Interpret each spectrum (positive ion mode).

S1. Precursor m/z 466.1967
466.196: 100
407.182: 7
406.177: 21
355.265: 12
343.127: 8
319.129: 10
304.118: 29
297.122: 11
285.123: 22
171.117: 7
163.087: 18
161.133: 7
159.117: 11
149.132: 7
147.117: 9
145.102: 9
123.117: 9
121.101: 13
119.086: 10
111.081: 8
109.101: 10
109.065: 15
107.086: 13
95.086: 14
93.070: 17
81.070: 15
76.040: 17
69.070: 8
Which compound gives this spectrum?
Ion formula probably C25H28N3O6+. A better scan would help confirm this. (p = 0.77). Eluted at 225 s.
Peak formulas, by exact mass: 69.070: C5H9+; 76.040: C2H6NO2+; 81.070: C6H9+; 93.070: C7H9+; 95.086: C7H11+; 107.086: C8H11+; 109.065: C7H9O+; 109.101: C8H13+; 111.081: C7H11O+; 119.086: C9H11+; 123.117: C9H15+; 145.102: C11H13+; 147.117: C11H15+; 149.132: C11H17+; 159.117: C12H15+; 161.133: C12H17+; 163.087: C9H11N2O+; 171.117: C13H15+; 285.123: C16H17N2O3+; 297.122: C17H17N2O3+; 304.118: C16H18NO5+; 319.129: C16H19N2O5+; 343.127: C18H19N2O5+; 406.177: C23H24N3O4+; 466.196: C25H28N3O6+ precursor

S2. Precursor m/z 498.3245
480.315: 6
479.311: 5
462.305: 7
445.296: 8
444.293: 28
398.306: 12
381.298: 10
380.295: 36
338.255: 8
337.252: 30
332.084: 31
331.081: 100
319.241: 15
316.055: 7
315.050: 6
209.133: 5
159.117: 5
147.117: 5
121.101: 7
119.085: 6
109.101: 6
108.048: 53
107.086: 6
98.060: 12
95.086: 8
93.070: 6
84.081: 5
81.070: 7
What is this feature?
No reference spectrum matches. No formula scored well. Neutral losses: 3 H2O to 444.293. By mass alone: 159.117 C12H15+, 147.117 C11H15+, 119.085 C9H11+, 109.101 C8H13+, 107.086 C8H11+, 95.086 C7H11+, 93.070 C7H9+, 84.081 C5H10N+, 81.070 C6H9+. Eluted at 226 s.

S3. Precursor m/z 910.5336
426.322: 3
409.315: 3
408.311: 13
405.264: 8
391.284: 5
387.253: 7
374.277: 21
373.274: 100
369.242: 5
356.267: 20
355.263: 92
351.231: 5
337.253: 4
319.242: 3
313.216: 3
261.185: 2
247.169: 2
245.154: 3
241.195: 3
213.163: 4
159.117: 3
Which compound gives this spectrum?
Ion formula probably C44H80NO18+. Another ion of the same compound would help confirm this. (p = 0.68). Eluted at 226 s.
Peak formulas, by exact mass: 337.253: C24H33O+; 351.231: C24H31O2+; 355.263: C24H35O2+; 369.242: C24H33O3+; 373.274: C24H37O3+; 387.253: C24H35O4+; 391.284: C24H39O4+; 405.264: C24H37O5+; 408.311: C24H42NO4+

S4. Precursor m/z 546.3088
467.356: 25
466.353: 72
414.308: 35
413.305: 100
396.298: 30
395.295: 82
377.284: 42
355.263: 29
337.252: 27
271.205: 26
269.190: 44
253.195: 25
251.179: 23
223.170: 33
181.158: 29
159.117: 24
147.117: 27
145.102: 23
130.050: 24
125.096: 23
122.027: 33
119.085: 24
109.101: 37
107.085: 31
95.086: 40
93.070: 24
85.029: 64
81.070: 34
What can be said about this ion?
Ion formula probably C27H48NO8S+. Likely class: Steroids and steroid derivatives. (p = 0.65). Eluted at 226 s.
Peak formulas, by exact mass: 81.070: C6H9+; 85.029: C4H5O2+; 93.070: C7H9+; 95.086: C7H11+; 107.085: C8H11+; 109.101: C8H13+; 119.085: C9H11+; 125.096: C8H13O+; 145.102: C11H13+; 147.117: C11H15+; 159.117: C12H15+; 181.158: C12H21O+; 223.170: C14H23O2+; 251.179: C19H23+; 253.195: C19H25+; 269.190: C19H25O+; 271.205: C19H27O+; 337.252: C24H33O+; 355.263: C24H35O2+; 466.353: C27H48NO5+

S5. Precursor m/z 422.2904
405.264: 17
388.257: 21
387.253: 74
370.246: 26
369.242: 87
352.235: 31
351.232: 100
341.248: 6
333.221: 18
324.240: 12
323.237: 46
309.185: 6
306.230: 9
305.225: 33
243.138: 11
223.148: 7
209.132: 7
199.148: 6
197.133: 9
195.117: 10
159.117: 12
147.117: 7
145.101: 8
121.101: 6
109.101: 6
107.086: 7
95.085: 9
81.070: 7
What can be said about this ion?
[M+NH4]+ of C24H36O5; a weak lead is 3a-7,12-diketo-cholanic-acid, CC(CCC(=O)O)C1CCC2C3C(=O)CC4CC(O)CCC4(C)C3CC(=O)C12C or something close to it. Likely class: Steroids and steroid derivatives. (p = 0.65). Eluted at 227 s.
Peak formulas, by exact mass: 81.070: C6H9+; 95.085: C7H11+; 107.086: C8H11+; 109.101: C8H13+; 145.101: C11H13+; 147.117: C11H15+; 159.117: C12H15+; 195.117: C15H15+; 197.133: C15H17+; 199.148: C15H19+; 209.132: C16H17+; 223.148: C17H19+; 305.225: C23H29+; 309.185: C21H25O2+; 323.237: C23H31O+; 333.221: C24H29O+; 341.248: C23H33O2+; 351.232: C24H31O2+; 369.242: C24H33O3+; 387.253: C24H35O4+; 405.264: C24H37O5+
Chance of each structure for C24H36O5 [M+NH4]+: 3a-7,12-diketo-cholanic-acid, CC(CCC(=O)O)C1CCC2C3C(=O)CC4CC(O)CCC4(C)C3CC(=O)C12C: 0.34; 3alpha-Hydroxy-1,7-dioxo-5beta-cholan-24-oic Acid, CC(CCC(=O)O)C1CCC2C3C(=O)CC4CC(O)CC(=O)C4(C)C3CCC12C: 0.05; CC(CCC(=O)O)C1CCC2C3CC(=O)C4CC(=O)CCC4(C)C3CC(O)C12C: 0.03; other: 0.58

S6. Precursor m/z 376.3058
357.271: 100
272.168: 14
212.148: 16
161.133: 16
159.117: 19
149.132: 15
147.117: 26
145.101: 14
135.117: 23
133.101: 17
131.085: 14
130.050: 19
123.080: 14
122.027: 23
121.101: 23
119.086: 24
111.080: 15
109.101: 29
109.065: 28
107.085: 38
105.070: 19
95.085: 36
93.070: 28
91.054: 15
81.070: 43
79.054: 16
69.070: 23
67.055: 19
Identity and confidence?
Ion formula probably C20H42NO5+. A better scan would help confirm this. (p = 0.75). Eluted at 228 s.
Peak formulas, by exact mass: 67.055: C5H7+; 69.070: C5H9+; 79.054: C6H7+; 81.070: C6H9+; 91.054: C7H7+; 93.070: C7H9+; 95.085: C7H11+; 105.070: C8H9+; 107.085: C8H11+; 109.065: C7H9O+; 109.101: C8H13+; 111.080: C7H11O+; 119.086: C9H11+; 123.080: C8H11O+; 130.050: C5H8NO3+; 131.085: C10H11+; 133.101: C10H13+; 135.117: C10H15+; 145.101: C11H13+; 147.117: C11H15+; 149.132: C11H17+; 159.117: C12H15+; 161.133: C12H17+

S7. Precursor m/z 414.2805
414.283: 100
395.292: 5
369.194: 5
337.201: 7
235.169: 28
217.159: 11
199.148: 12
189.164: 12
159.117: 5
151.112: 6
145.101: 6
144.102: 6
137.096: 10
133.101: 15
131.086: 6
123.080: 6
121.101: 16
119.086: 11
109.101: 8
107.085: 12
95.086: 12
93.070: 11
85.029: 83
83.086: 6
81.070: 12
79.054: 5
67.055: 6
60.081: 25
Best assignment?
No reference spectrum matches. No formula scored well. By mass alone: 159.117 C12H15+, 145.101 C11H13+, 133.101 C10H13+, 131.086 C10H11+, 119.086 C9H11+, 109.101 C8H13+, 107.085 C8H11+, 95.086 C7H11+, 93.070 C7H9+, 85.029 C4H5O2+, 83.086 C6H11+, 81.070 C6H9+, 79.054 C6H7+, 67.055 C5H7+, 60.081 C3H10N+. Possible markers: 85.029 (the acylcarnitine marker). Eluted at 229 s.

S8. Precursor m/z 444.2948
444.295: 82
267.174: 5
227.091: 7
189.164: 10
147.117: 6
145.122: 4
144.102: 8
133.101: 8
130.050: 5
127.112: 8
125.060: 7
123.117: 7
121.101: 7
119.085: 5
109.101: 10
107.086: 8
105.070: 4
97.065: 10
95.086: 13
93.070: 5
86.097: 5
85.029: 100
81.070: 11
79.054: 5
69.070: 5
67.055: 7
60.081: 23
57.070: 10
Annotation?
A weak lead: CAR 16:2;O3, C23H41NO7, [M+H]+. (p = 0.83). Eluted at 229 s.
Peak formulas, by exact mass: 57.070: C4H9+; 60.081: C3H10N+; 67.055: C5H7+; 69.070: C5H9+; 79.054: C6H7+; 81.070: C6H9+; 85.029: C4H5O2+; 86.097: C5H12N+; 93.070: C7H9+; 95.086: C7H11+; 97.065: C6H9O+; 107.086: C8H11+; 109.101: C8H13+; 119.085: C9H11+; 123.117: C9H15+; 125.060: C7H9O2+; 127.112: C8H15O+; 130.050: C5H8NO3+; 133.101: C10H13+; 144.102: C7H14NO2+; 145.122: C8H17O2+; 147.117: C11H15+; 189.164: C14H21+; 227.091: C11H15O5+; 444.295: C23H42NO7+ precursor

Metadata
Sample origin: Mus musculus
Mass spectrometer: Q Exactive
Study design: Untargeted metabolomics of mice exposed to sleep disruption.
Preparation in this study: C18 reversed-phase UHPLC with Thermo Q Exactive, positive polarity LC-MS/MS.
Strain: C57BL/6N
Treatment: sleep disruption (group not specified)
Method: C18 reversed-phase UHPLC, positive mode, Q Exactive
Project: ONR MouseStudy
Keywords: Sleep disruption
